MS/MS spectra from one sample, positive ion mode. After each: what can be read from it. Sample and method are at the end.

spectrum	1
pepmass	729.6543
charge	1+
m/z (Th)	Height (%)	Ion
361.3093	100	C22H42NaO2+
729.6556	85	precursor
369.3535	23	C27H45+
161.1335	8	C12H17+
135.1177	7	C10H15+
147.1173	6	C11H15+
149.1332	5	C11H17+
175.1485	5	C13H19+
121.1021	4	C9H13+
205.1963	4
95.0862	4
215.1798	3
243.2122	3
109.1017	3
111.1175	3
189.1655	2
201.1646	2
97.1022	2
Call: A weak lead: CE 22:1, C49H86O2, [M+Na]+. Retention 30.2 min.

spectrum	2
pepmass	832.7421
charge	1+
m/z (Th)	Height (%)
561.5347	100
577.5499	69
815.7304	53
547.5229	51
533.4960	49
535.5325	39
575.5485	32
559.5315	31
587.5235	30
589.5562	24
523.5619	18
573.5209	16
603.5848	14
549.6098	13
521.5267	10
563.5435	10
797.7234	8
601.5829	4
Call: Best ion formula, uncertain: C52H98NO6+. Retention 27.1 min.

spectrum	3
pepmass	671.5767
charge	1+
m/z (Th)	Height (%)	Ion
303.2307	100	C18H32NaO2+
671.5760	71	precursor
369.3527	17	C27H45+
147.1174	6	C11H15+
161.1332	6	C12H17+
135.1173	4
149.1332	3
109.1016	3
175.1487	3
95.0858	3
243.2119	2
Call: A weak lead: CE 18:2, C45H76O2, [M+Na]+. Retention 28.6 min.

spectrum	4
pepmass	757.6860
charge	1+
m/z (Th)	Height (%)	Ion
389.3407	100	C24H46NaO2+
757.6864	76	precursor
369.3522	24	C27H45+
161.1334	9	C12H17+
147.1179	7	C11H15+
135.1174	5	C10H15+
95.0859	5	C7H11+
175.1486	5	C13H19+
149.1329	4	C11H17+
243.2105	3
151.1477	3
215.1803	2
109.1017	2
Call: A weak lead: CE 24:1, C51H90O2, [M+Na]+. Retention 30.9 min.

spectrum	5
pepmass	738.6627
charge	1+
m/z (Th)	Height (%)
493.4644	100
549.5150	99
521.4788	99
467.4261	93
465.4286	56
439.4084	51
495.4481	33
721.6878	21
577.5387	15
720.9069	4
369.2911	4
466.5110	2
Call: Best ion formula, uncertain: C45H88NO6+. Retention 26.1 min.

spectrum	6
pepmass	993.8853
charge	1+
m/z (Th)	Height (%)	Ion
711.6639	100	C46H88NaO3+
625.5469	57
739.6893	13
597.5239	13	C38H70NaO3+
689.6693	12
709.6970	9
737.6785	9	C48H90NaO3+
603.5879	5
599.5634	5	C37H75O5+
627.5963	4
713.7430	3
683.6693	3
653.6000	3
685.6583	2
Call: Best ion formula, uncertain: C63H118NaO6+. Retention 30.1 min.

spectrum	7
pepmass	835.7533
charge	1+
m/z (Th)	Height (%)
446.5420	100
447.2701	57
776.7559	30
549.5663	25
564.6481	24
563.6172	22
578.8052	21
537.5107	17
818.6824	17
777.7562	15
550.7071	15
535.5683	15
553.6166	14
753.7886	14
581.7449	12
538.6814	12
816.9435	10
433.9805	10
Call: Best ion formula, uncertain: C51H99N2O6+. Another ion of the same compound would help confirm this. Retention 27.3 min.

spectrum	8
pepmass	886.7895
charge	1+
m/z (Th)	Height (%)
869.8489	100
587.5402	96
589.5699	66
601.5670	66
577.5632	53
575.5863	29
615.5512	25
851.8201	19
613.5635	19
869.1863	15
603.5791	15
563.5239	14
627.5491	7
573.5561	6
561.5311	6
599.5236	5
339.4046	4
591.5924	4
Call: Best ion formula, uncertain: C56H104NO6+. Retention 27.7 min.

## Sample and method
Species: Homo sapiens
Mass spectrometer: LTQ Orbitrap Velos
Study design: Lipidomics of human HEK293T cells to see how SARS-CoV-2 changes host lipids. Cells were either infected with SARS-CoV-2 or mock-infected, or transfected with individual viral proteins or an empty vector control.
Sample: time: 48 h; treatment: viral protein orf6 plasmid; strain: HEK293T; material: cells
Title: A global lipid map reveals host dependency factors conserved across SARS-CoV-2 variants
